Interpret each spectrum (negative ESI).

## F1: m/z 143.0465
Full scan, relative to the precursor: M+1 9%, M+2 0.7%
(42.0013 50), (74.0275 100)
Tentative composition C5H7N2O3-. May be an in-source fragment. Some main peaks are unassigned, so the spectrum may be mixed. Retention 3.9 min.

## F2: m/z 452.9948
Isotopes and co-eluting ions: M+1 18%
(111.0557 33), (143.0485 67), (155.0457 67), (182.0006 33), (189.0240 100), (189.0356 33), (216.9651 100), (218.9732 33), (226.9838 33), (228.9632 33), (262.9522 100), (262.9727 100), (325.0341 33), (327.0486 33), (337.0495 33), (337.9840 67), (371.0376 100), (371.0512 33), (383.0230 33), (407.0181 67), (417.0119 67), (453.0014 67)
[M-H]- of C18H15ClN2O6S2; best candidate, uncertain: Sitaxsentan, Cc1cc2c(cc1CC(=O)c1sccc1S(=O)(=O)Nc1onc(C)c1Cl)OCO2. Class: Benzodioxoles. A better scan would help confirm this. Confidence 0.66. Retention 3.9 min.
Peaks: 453.0014: C18H14ClN2O6S2- (precursor) | 226.9838: C9H7O3S2- | 182.0006: C8H5ClNO2- | 155.0457: C6H7N2O3- | 111.0557: C5H7N2O-
Structure candidates for C18H15ClN2O6S2 [M-H]-, most likely first: Sitaxsentan, Cc1cc2c(cc1CC(=O)c1sccc1S(=O)(=O)Nc1onc(C)c1Cl)OCO2: 0.66 | something else: 0.34

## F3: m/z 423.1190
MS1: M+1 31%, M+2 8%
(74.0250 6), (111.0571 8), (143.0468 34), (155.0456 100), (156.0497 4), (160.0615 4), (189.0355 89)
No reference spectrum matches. No formula scored well. By mass alone: 111.0571 C5H7N2O-, 74.0250 C2H4NO2-. Retention 3.9 min.

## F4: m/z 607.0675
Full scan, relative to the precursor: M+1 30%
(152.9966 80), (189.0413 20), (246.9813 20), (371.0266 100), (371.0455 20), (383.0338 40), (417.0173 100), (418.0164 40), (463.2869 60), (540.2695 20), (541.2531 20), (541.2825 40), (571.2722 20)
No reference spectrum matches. Ranked ion formulas (unconfirmed): C22H24O18P- (score 0.32, explains 67%). Retention 3.9 min.

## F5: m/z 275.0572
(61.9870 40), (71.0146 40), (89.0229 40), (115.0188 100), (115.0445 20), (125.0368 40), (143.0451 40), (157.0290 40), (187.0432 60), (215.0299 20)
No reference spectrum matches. No formula scored well. By mass alone: 89.0229 C3H5O3-, 71.0146 C3H3O2-. Often a marker: 89.0229 (lactate); isomers are possible. Retention 3.9 min.

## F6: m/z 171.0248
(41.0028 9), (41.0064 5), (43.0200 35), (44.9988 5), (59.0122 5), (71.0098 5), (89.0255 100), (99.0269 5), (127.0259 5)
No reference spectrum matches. Ranked ion formulas (unconfirmed): C4H12O3PS- (score 0.62, explains 66%). By mass alone: 43.0200 C2H3O-, 41.0028 C2HO-. The spectrum may be mixed. Retention 3.9 min.

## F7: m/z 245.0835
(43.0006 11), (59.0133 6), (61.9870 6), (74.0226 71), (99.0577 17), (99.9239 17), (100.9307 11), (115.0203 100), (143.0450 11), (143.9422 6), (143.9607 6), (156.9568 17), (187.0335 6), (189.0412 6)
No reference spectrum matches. No formula scored well. By mass alone: 99.0577 C4H7N2O-, 59.0133 C2H3O2-. Retention 3.9 min.

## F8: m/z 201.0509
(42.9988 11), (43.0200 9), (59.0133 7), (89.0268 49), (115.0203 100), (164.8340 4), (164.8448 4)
Tentative composition C7H9N2O5-. Another ion of the same compound would help confirm this. Some main peaks are unassigned, so the spectrum may be mixed. Retention 3.9 min.

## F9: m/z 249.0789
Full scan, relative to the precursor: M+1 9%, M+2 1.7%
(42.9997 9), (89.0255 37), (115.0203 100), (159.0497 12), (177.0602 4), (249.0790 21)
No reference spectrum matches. Ranked ion formulas (unconfirmed): C10H17O5S- (score 0.45, explains 77%). Retention 3.9 min.

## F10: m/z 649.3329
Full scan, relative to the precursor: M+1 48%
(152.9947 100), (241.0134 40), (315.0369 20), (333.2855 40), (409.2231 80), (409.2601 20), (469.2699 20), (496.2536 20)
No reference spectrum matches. Ranked ion formulas (unconfirmed): C33H49N2O11- (score 0.09, explains 100%). Losses from the precursor: C6H12O6 to 469.2699. Retention 4.0 min.

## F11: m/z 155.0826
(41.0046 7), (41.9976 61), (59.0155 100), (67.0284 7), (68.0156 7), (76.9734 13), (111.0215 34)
Tentative composition C7H11N2O2-. Another ion of the same compound would help confirm this. Some main peaks are unassigned, so the spectrum may be mixed. The spectrum may be mixed. Retention 4.0 min.

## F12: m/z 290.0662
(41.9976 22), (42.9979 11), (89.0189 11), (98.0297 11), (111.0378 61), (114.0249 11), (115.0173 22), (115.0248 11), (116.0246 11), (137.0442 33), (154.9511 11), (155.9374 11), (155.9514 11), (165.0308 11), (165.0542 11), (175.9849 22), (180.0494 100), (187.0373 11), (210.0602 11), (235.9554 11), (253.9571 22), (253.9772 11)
Tentative composition C9H13ClN5O4-. Another ion of the same compound would help confirm this. Retention 4.0 min.

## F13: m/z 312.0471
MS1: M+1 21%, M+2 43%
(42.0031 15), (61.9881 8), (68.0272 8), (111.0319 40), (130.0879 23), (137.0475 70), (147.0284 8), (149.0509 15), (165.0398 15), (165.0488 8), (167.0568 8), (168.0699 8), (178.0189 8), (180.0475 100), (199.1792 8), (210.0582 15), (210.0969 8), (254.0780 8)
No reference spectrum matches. Ranked ion formulas (unconfirmed): C12H14N3O3S2- (score 0.60, explains 79%); C14H15ClNO3S- (score 0.25, explains 79%). The first would be C12H15N3O3S2 as [M-H]-. Under C12H14N3O3S2-: fragment formulas: 210.0582 C10H12NO2S-, 180.0475 C9H10NOS-, 165.0488 C8H9N2S-, 147.0284 C9H7S-. Retention 4.0 min.

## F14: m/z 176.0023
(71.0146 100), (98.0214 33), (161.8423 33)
Tentative composition C5H6NO4S-. Class: Carboxylic acids and derivatives. Confidence 0.62. The spectrum may be mixed. Retention 4.0 min.
Peaks: 71.0146: C3H3O2-
Structure candidates for C5H7NO4S [M-H]-, most likely first: 2-(oxaldehydoylamino)-3-sulfanylpropanoic acid, O=CC(=O)NC(CS)C(=O)O: 0.26 | something else: 0.74

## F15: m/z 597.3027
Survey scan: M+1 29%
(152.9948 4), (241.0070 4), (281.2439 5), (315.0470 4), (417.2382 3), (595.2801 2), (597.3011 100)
The ion is C27H50O12P-. Class: Glycerophospholipids. Confidence 1.00. Retention 4.0 min.
Peaks: 597.3011: C27H50O12P- (precursor) | 417.2382: C21H38O6P- | 152.9948: C3H6O5P-

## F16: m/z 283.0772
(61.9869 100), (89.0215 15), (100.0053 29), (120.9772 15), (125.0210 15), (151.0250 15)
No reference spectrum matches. Ranked ion formulas (unconfirmed): C8H15N2O9- (score 0.48, explains 88%). By mass alone: 100.0053 C3H2NO3-. Retention 4.1 min.

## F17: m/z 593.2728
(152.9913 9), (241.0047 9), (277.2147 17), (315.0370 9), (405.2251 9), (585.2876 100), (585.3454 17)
Tentative composition C27H46O12P-. Some main peaks are unassigned, so the spectrum may be mixed. Retention 4.1 min.

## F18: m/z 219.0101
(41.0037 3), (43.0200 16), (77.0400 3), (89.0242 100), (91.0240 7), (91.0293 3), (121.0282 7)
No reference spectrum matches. Ranked ion formulas (unconfirmed): C11H7O3S- (score 0.32, explains 82%). By mass alone: 89.0242 C3H5O3-, 43.0200 C2H3O-. Often a marker: 89.0242 (lactate); isomers are possible. The spectrum may be mixed. Retention 4.1 min.

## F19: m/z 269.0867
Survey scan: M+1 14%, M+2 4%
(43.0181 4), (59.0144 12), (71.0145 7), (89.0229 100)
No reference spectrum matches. Ranked ion formulas (unconfirmed): C10H13N4O5- (score 0.19, explains 95%). Losses from the precursor: C6H12O6 to 89.0229. By mass alone: 71.0145 C3H3O2-, 59.0144 C2H3O2-. Retention 4.1 min.

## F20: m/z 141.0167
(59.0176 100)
Tentative composition C4H6NaO4-. Another ion of the same compound would help confirm this. Some main peaks are unassigned, so the spectrum may be mixed. Retention 4.1 min.

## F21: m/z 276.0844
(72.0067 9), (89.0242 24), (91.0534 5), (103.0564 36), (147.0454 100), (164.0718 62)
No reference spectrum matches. No formula scored well. By mass alone: 103.0564 C8H7-, 89.0242 C3H5O3-. Often a marker: 89.0242 (lactate); isomers are possible. Retention 4.1 min.

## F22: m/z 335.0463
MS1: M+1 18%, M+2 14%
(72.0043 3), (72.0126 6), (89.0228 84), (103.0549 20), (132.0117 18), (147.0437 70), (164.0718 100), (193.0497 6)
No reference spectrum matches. Ranked ion formulas (unconfirmed): C13H11N4O5S- (score 0.13, explains 94%). Retention 4.1 min.

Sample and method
Organism or sample type: Homo sapiens
Mass spectrometer: ABI Sciex 6600 TripleTOF
Sample: material: Cultured cells; genotype: wild type; strain: PLC/PRF/5 (PLC) hepatocellular carcinoma cell line; chromatography: HILIC; ACQUITY UPLC BEH Amide (100 x 2.1mm,1.7um)
Title: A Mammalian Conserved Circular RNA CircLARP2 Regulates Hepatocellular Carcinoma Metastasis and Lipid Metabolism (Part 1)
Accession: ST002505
